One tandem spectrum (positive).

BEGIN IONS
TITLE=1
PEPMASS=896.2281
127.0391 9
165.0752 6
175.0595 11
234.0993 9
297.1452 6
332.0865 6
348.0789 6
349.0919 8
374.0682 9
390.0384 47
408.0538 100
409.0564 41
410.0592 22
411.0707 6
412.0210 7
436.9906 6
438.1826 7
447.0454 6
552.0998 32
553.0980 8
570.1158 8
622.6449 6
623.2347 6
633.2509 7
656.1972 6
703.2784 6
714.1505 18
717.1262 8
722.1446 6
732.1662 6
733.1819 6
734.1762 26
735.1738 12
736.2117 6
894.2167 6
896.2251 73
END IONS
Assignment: Losses from the precursor: C6H10O5 to 734.1762. Small ions: 127.0391 C6H7O3+. Eluted at 3.3 min.

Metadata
Species: Mus musculus
Mass spectrometer: impact
Method: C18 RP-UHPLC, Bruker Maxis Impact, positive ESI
Material: caecum tissue
Extract: methanol-water (1:1)
Health: healthy
Project: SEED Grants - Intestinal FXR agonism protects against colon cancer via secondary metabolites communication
